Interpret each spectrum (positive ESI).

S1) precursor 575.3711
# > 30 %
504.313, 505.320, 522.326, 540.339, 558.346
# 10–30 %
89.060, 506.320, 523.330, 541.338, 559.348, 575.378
Precursor loses NH3 to 558.346, H2O + NH3 to 540.339. Small ions: 89.060 C4H9O2+. Possible markers: 89.060 (polyethylene glycol unit). Ranked ion formulas (unconfirmed): C32H51N2O7+ (score 0.20, explains 100%); C29H55N2O7S+ (score 0.08, explains 100%). It comes off at 3.4 min. Energy setting: 20.

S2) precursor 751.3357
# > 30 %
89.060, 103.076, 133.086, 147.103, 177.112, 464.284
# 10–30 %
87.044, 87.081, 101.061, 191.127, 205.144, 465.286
Small ions: 89.060 C4H9O2+, 87.044 C4H7O2+. Possible markers: 89.060 (polyethylene glycol unit). The spectrum may be mixed. It comes off at 3.4 min. Energy setting: 20.

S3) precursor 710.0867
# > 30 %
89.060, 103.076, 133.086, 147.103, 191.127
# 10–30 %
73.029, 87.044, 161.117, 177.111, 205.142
Small ions: 89.060 C4H9O2+, 87.044 C4H7O2+, 73.029 C3H5O2+. Possible markers: 89.060 (polyethylene glycol unit). The spectrum may be mixed. It comes off at 3.5 min. Energy setting: 20.

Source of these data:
Source: Homo sapiens
Acquired on: Bruker Impact II QqTOF
Material: serum
Method: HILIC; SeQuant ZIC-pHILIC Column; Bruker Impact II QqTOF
Clinical group: decompensated NAFLD-related cirrhosis
Sample: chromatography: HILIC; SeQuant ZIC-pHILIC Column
Dataset: Cirrhosis-related metabolomics study
Repository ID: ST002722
